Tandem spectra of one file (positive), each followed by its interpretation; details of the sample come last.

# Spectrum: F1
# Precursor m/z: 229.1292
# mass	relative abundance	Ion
70.066	440	C4H8N+
71.050	126	C4H7O+
84.082	124	C5H10N+
95.061	138	C5H7N2+
100.076	639	C5H10NO+
110.072	168	C5H8N3+
112.049	229
114.065	266	C4H8N3O+
114.091	129	C6H12NO+
116.071	338	C5H10NO2+
138.103	185	C7H12N3+ (C2H5NO3 lost)
166.098	475	C8H12N3O+ (CH5NO2 lost)
167.084	119	C8H11N2O2+ (CH6N2O lost)
184.108	999	C8H14N3O2+ (CH3NO lost)
$$$$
Tentative composition C9H17N4O3+. (p = 0.55). Retention 0.3 min.
Ranked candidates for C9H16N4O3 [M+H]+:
CC1NC(=NCCCC(N)C(=O)O)N=C1O: 24%
none of these: 76%

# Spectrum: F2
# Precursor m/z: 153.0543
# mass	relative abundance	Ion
77.039	142	C6H5+ phenyl
79.056	64	C6H7+ (C2H2O3 lost)
95.049	52	C6H7O+ (C2H2O2 lost)
105.045	68
107.049	999	C7H7O+ hydroxybenzyl
108.054	153
$$$$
Likely 4-hydroxyphenylacetic acid, O=C(O)Cc1ccc(O)cc1 (C8H8O3, [M+H]+). (p = 0.73). Retention 1.5 min.
Ranked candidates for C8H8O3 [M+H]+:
4-hydroxyphenylacetic acid, O=C(O)Cc1ccc(O)cc1: 73%
none of these: 27%

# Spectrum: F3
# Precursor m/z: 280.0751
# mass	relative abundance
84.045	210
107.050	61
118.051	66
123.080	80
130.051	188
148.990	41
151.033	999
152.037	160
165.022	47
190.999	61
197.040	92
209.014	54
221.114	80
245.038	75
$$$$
Losses from the precursor: C5H7NO3 to 151.033. Formula candidates: C12H14N3O3S+, score 0.61. The first would be C12H13N3O3S as [M+H]+. Assuming C12H14N3O3S+: main product ions: 245.038 C12H9N2O2S+, 197.040 C8H9N2O2S+, 151.033 C7H7N2S+, 130.051 C5H8NO3+, 118.051 C4H8NO3+, 107.050 C7H7O+, 84.045 C4H6NO+. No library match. Retention 1.5 min.

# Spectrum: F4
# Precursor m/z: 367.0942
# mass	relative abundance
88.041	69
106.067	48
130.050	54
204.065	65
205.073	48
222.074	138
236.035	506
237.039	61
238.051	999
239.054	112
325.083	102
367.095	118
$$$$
Losses from the precursor: C2H2O to 325.083, C5H7NO3 to 238.051. Low-mass fragments fit 88.041 C3H6NO2+. No formula scored well. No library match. Retention 3.5 min.

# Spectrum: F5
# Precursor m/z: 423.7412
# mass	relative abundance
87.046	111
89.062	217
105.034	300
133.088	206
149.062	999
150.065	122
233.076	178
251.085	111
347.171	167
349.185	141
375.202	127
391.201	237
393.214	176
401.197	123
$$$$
Low-mass fragments fit 89.062 C4H9O2+, 87.046 C4H7O2+. Possible markers: 89.062 (polyethylene glycol unit). No formula scored well. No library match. Retention 4.2 min.

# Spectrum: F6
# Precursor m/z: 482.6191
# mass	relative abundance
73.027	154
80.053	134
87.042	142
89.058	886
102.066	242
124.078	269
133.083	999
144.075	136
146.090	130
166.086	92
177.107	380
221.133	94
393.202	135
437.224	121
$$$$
Low-mass fragments fit 124.078 C7H10NO+, 73.027 C3H5O2+. No formula scored well. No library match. Retention 4.8 min.

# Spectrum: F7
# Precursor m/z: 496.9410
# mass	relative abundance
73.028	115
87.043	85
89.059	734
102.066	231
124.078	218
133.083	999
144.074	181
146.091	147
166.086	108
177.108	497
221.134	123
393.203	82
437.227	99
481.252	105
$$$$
Low-mass fragments fit 89.059 C4H9O2+, 87.043 C4H7O2+, 73.028 C3H5O2+. Possible markers: 89.059 (polyethylene glycol unit). No formula scored well. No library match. Retention 4.8 min.

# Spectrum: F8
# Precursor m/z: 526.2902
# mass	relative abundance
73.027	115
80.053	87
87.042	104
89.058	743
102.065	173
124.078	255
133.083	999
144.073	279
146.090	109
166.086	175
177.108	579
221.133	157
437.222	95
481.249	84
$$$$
Low-mass fragments fit 102.065 C3H8N3O+, 73.027 C3H5O2+. No formula scored well. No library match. Retention 4.8 min.

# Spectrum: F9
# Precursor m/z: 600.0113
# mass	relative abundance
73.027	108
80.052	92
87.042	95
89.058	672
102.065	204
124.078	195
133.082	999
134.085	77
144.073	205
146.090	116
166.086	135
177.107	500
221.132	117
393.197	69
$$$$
Low-mass fragments fit 102.065 C3H8N3O+, 73.027 C3H5O2+. No formula scored well. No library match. Retention 5.0 min.

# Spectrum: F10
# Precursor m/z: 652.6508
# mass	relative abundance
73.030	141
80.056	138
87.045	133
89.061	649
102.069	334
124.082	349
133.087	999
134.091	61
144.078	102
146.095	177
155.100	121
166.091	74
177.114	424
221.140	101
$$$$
Low-mass fragments fit 89.061 C4H9O2+, 87.045 C4H7O2+, 73.030 C3H5O2+. Possible markers: 89.061 (polyethylene glycol unit). No formula scored well. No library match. Retention 5.3 min.

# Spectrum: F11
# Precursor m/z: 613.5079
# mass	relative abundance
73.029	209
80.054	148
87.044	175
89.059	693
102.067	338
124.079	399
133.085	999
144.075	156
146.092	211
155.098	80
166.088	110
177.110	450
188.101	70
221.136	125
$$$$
Low-mass fragments fit 89.059 C4H9O2+, 87.044 C4H7O2+, 73.029 C3H5O2+. Possible markers: 89.059 (polyethylene glycol unit). No formula scored well. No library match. Retention 5.6 min.

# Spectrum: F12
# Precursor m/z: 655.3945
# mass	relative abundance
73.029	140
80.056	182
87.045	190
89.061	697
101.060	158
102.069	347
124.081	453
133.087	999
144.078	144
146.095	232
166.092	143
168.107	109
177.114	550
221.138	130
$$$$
Low-mass fragments fit 89.061 C4H9O2+, 87.045 C4H7O2+, 73.029 C3H5O2+. Possible markers: 89.061 (polyethylene glycol unit). No formula scored well. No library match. Retention 5.7 min.

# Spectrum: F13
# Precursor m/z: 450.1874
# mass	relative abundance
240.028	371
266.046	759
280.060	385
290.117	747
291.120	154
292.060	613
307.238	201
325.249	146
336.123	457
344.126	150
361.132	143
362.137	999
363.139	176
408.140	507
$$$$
Losses from the precursor: C3H6 to 408.140. Formula candidates: C21H28N3O8+, score 0.10. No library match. Retention 5.9 min.

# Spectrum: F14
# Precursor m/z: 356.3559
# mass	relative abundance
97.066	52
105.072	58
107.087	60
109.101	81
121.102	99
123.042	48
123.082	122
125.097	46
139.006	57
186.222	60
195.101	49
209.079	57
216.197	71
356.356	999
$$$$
Low-mass fragments fit 121.102 C9H13+, 107.087 C8H11+. Formula candidates: C22H46NO2+, score 0.25. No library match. Retention 6.4 min.

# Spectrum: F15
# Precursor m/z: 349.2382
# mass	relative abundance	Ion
95.086	59	C7H11+
99.047	74
109.068	67
123.082	90	C8H11O+
137.022	69
137.097	124	C9H13O+
138.102	67
157.017	82
165.092	999	C10H13O2+
166.096	101
209.078	59
221.118	82	C13H17O3+
347.260	73
349.237	239	C21H33O4+ precursor
$$$$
C21H33O4+; most likely C21H32O4 as [M+H]+. No structure assigned. (p = 0.75). Retention 6.8 min.
Ranked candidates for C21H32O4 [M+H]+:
7'-Carboxy-alpha-chromanol, Cc1c(C)c2c(c(C)c1O)CCC(C)(CCCC(C)CCC(=O)O)O2: 39%
none of these: 61%

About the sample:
Sample origin: Homo sapiens
Acquired on: maXis
Method: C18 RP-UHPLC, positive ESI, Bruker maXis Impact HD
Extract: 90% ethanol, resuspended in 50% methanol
Material: feces (swab extract)
Title: feeding study
